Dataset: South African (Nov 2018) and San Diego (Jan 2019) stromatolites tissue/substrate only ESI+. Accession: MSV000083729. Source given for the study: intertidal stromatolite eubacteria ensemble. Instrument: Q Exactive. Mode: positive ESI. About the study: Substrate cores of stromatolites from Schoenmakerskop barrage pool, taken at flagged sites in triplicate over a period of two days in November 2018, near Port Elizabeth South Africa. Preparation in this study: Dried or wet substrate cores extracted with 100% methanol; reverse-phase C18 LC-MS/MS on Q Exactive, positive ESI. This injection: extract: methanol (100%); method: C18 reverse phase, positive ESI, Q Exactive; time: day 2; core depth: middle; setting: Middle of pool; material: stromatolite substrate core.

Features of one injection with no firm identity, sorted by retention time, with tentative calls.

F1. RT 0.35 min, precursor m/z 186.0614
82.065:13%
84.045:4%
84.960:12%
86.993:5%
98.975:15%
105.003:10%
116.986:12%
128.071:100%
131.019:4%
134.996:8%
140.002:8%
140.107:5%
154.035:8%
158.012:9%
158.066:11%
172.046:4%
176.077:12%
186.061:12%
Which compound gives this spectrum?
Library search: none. Formula: undetermined. Neutral losses: CO to 158.066. Small ions: 128.071 C6H10NO2+.

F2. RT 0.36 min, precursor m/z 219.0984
84.044:19% = C4H6NO+
84.960:5%
86.096:12% = C5H12N+
90.055:5% = C3H8NO2+
102.055:17% = C4H8NO2+
130.050:32% = C5H8NO3+ (loss of C3H7NO2)
148.060:100% = C5H10NO4+ (loss of C3H5NO)
172.943:7%
173.092:4%
178.001:5%
184.060:7% = C8H10NO4+ (loss of H2O + NH3)
187.009:19%
190.953:6%
196.012:14%
196.040:4%
201.022:7%
205.019:11%
219.098:8% = C8H15N2O5+ (precursor)
What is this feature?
[M+H]+ of C8H14N2O5; probably Alanine glutamate, CC(N)C(=O)NC(CCC(=O)O)C(=O)O or a near isomer. Class: Carboxylic acids and derivatives.
Candidates for C8H14N2O5 [M+H]+, with the chance of each: Alanine glutamate, CC(N)C(=O)NC(CCC(=O)O)C(=O)O 0.77 | something else 0.23

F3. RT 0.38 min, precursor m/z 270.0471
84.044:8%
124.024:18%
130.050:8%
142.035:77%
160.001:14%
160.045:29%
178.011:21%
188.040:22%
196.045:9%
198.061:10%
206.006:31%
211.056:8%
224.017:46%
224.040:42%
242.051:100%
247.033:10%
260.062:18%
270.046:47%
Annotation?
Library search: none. Formula: undetermined. Small ions: 130.050 C5H8NO3+, 84.044 C4H6NO+.

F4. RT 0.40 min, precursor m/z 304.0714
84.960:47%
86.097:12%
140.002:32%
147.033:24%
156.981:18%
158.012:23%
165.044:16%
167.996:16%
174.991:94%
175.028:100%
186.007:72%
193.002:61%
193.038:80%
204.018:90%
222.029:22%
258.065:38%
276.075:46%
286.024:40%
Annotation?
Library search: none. Formula: undetermined. Neutral losses: CO to 276.075, CH2O2 to 258.065, C5H7NO3 to 175.028, C6H10O4 to 158.012. Small ions: 86.097 C5H12N+.

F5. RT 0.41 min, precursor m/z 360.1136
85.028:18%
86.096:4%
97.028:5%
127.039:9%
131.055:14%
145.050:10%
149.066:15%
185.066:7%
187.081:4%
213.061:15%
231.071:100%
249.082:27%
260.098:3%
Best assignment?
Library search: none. Formula: undetermined. Neutral losses: C5H7NO3 to 231.071. Small ions: 145.050 C6H9O4+, 127.039 C6H7O3+, 97.028 C5H5O2+, 85.028 C4H5O2+.

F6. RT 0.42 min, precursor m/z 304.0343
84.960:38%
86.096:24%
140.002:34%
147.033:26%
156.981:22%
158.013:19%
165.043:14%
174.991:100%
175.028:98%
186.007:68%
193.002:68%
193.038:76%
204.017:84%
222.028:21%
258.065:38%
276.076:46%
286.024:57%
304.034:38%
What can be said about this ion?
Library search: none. Formula: undetermined. Neutral losses: H2O to 286.024, C5H7NO3 to 174.991. Small ions: 86.096 C5H12N+.

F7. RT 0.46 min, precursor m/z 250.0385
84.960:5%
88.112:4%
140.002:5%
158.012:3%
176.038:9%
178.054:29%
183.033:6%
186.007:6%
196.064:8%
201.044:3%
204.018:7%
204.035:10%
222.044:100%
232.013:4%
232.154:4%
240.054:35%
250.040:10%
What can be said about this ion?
Reads as calcium adduct ion (CaC10H12NO4+).

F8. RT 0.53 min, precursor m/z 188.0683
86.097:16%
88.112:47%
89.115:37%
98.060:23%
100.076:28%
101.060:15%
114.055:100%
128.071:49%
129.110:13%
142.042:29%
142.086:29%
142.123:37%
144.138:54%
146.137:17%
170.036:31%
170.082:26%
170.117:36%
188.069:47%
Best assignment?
Best ion formula, uncertain: C9H11NNaO2+. This ion alone may not settle the call.

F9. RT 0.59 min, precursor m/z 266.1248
91.054:2% = C7H7+
120.081:12% = C8H10N+
121.065:5% = C8H9O+
149.005:4%
150.077:3% = C6H8N5+
176.016:22%
205.096:18% = C9H11N5O+•
206.104:13% = C9H12N5O+ (loss of C2H4O2)
207.075:10% = C8H9N5O2+•
220.119:9% = C10H14N5O+ (loss of CH2O2)
221.090:5% = C9H11N5O2+•
222.098:24% = C9H12N5O2+ (loss of C2H4O)
230.104:3% = C11H12N5O+ (loss of 2 H2O)
238.016:12%
248.114:43% = C11H14N5O2+ (loss of H2O)
266.125:100% = C11H16N5O3+ (precursor)
Which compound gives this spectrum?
Ion C11H16N5O3+, likely [M+H]+ of C11H15N5O3; structure open.
Candidates for C11H15N5O3 [M+H]+, with the chance of each: CC(O)C(O)c1cnc2[nH]c(N(C)C)nc(=O)c2n1 (in silico) 0.16 | something else 0.84

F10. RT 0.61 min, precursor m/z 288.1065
80.956:2%
85.076:3% = C4H9N2+
86.096:12% = C5H12N+
115.087:2% = C5H11N2O+
137.071:2% = C7H9N2O+
143.118:3%
171.148:2%
185.165:7%
213.159:2%
244.004:3%
244.080:24% = C9H11N5NaO2+ (loss of C2H4O)
288.106:100% = C11H15N5NaO3+ (precursor)
What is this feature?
Best ion formula, uncertain: C11H15N5NaO3+.

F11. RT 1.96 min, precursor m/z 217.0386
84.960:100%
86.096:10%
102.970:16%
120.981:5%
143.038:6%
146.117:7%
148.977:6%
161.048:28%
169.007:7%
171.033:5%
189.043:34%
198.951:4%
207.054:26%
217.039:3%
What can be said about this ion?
Reads as calcium adduct ion (CaC7H13O5+).

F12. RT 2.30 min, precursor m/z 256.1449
84.960:9%
86.060:8% = C4H8NO+
86.097:5% = C5H12N+
130.065:13% = C9H8N+
133.086:5%
157.076:51% = C10H9N2+ (loss of C5H9NO)
158.928:7%
169.076:13% = C11H9N2+ (loss of C4H9NO)
176.938:8%
197.049:11%
204.933:6%
211.123:36% = C14H15N2+ (loss of CH3NO)
214.918:5%
215.060:4%
228.150:76% = C14H18N3+ (loss of CO)
232.927:13%
250.938:6%
256.145:100% = C15H18N3O+ (precursor)
Identity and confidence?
Best ion formula, uncertain: C15H18N3O+.

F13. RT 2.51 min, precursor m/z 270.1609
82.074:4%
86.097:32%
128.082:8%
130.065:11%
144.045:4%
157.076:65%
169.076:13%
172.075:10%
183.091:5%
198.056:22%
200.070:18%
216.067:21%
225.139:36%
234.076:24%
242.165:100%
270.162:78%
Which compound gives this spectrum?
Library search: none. Tentative formulas, best first: C16H20N3O+, score 0.16. Neutral losses: CO to 242.165, CH3NO to 225.139. Small ions: 157.076 C10H9N2+, 130.065 C9H8N+, 86.097 C5H12N+.

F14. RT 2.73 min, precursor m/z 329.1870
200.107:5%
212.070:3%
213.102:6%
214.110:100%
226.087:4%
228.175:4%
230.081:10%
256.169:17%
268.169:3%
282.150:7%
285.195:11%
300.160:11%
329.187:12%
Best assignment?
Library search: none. Tentative formulas, best first: C19H25N2O3+, score 0.12.

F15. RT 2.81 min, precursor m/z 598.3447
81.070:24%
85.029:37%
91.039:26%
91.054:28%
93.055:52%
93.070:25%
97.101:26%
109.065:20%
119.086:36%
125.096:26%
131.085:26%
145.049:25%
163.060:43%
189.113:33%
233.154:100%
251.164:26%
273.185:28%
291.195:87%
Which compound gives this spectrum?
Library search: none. Tentative formulas, best first: C27H52NO13+, score 0.11. Small ions: 163.060 C6H11O5+, 131.085 C10H11+, 125.096 C8H13O+, 119.086 C9H11+, 109.065 C7H9O+, 97.101 C7H13+, 93.070 C7H9+, 93.055 C3H9O3+, 91.054 C7H7+, 91.039 C3H7O3+, 85.029 C4H5O2+, 81.070 C6H9+.

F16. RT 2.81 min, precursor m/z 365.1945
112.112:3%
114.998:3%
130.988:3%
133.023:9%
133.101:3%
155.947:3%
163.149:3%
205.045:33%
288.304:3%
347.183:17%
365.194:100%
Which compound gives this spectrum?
Best ion formula, uncertain: C18H30NaO6+. A better scan would help confirm this.

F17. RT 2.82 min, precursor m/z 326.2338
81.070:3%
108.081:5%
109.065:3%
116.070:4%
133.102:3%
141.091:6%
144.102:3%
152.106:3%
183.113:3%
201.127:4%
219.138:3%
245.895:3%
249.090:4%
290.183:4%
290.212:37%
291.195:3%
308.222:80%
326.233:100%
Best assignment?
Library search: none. Formula: undetermined. Neutral losses: 2 H2O to 290.212. Small ions: 141.091 C8H13O2+, 116.070 C5H10NO2+, 108.081 C7H10N+.

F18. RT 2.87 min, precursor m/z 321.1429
215.081:3%
243.113:19% = C14H15N2O2+ (loss of C2H6O3)
257.128:20% = C15H17N2O2+ (loss of CH2O2 + H2O)
258.112:27% = C15H16NO3+ (loss of CH5NO2)
285.123:100% = C16H17N2O3+ (loss of 2 H2O)
286.107:3%
303.132:17%
304.117:7% = C16H18NO5+ (loss of NH3)
Which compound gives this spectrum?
Ion C16H21N2O5+, likely [M+H]+ of C16H20N2O5; structure open.

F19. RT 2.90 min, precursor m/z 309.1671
79.054:6% = C6H7+
81.070:8% = C6H9+
93.070:6% = C7H9+
95.049:5% = C6H7O+
95.086:5% = C7H11+
105.070:5% = C8H9+
107.085:9% = C8H11+
109.101:5% = C8H13+
121.101:5%
125.096:6% = C8H13O+
135.080:6% = C9H11O+
137.096:7% = C9H13O+
227.060:11%
245.070:37%
263.080:16%
273.184:8%
291.195:12%
309.167:100% = C15H26NaO5+ (precursor)
What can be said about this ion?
Best ion formula, uncertain: C15H26NaO5+. The call may need more than this one scan.

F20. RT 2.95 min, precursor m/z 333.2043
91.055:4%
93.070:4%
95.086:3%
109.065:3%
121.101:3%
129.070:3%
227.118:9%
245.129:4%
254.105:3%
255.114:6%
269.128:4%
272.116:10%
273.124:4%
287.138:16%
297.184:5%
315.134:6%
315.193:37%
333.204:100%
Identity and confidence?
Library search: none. Formula: undetermined. Neutral losses: H2O to 315.193, 2 H2O to 297.184. Small ions: 129.070 C10H9+, 109.065 C7H9O+, 95.086 C7H11+, 93.070 C7H9+, 91.055 C7H7+.

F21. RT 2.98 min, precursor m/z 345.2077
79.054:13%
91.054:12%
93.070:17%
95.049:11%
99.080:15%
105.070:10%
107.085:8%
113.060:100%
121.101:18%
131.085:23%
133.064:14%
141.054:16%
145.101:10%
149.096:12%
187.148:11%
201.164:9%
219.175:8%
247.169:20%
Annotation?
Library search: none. Formula: undetermined. Small ions: 149.096 C10H13O+, 145.101 C11H13+, 141.054 C7H9O3+, 131.085 C10H11+, 113.060 C6H9O2+, 107.085 C8H11+, 105.070 C8H9+, 99.080 C6H11O+, 95.049 C6H7O+, 93.070 C7H9+, 91.054 C7H7+, 79.054 C6H7+.

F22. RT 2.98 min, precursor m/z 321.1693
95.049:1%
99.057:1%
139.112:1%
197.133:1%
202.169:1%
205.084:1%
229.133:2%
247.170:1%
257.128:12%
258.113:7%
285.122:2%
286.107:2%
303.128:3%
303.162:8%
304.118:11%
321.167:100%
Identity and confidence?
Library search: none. Formula: undetermined. Neutral losses: C2H2O3 to 247.170. Small ions: 139.112 C9H15O+, 95.049 C6H7O+.

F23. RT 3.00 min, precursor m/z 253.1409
81.070:6% = C6H9+
93.070:5% = C7H9+
95.086:3% = C7H11+
109.064:3% = C7H9O+
109.101:4% = C8H13+
119.085:7% = C9H11+
123.080:7% = C8H11O+
125.060:3% = C7H9O2+
133.101:9% = C10H13+
137.095:3% = C9H13O+
147.116:3% = C11H15+
151.112:4% = C10H15O+
175.111:5% = C12H15O+ (loss of H7NaO3)
189.126:3%
217.122:13%
235.133:25%
235.169:6%
253.141:100% = C12H22NaO4+ (precursor)
Annotation?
Best ion formula, uncertain: C12H22NaO4+. The call may need more than this one scan.

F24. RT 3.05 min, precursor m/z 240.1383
79.054:5% = C6H7+
91.054:100% = C7H7+
105.033:3%
107.049:24% = C7H7O+
117.070:11% = C9H9+
120.081:19% = C8H10N+
131.049:4%
131.073:12% = C9H9N+•
145.065:9% = C10H9O+ (loss of C6H9N)
149.083:19% = C9H11NO+•
193.101:8% = C15H13+ (loss of CH5NO)
205.101:38% = C16H13+ (loss of H2O + NH3)
222.128:10% = C16H16N+ (loss of H2O)
223.111:3%
240.138:67% = C16H18NO+ (precursor)
What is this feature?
[M+H]+ of C16H17NO; best candidate, uncertain: 3-amino-1,4-diphenylbutan-2-one, NC(Cc1ccccc1)C(=O)Cc1ccccc1.
Candidates for C16H17NO [M+H]+, with the chance of each: 3-amino-1,4-diphenylbutan-2-one, NC(Cc1ccccc1)C(=O)Cc1ccccc1 0.50 | something else 0.50

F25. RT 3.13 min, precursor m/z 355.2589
236.165:8% = C14H22NO2+
239.037:5%
246.149:3%
264.159:8%
305.222:12% = C18H29N2O2+ (loss of CH6O2)
306.171:4%
306.206:82% = C18H28NO3+ (loss of CH7NO)
319.098:3%
323.233:100% = C18H31N2O3+ (loss of CH4O)
Annotation?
Ion C19H35N2O4+, likely [M+H]+ of C19H34N2O4; structure open.
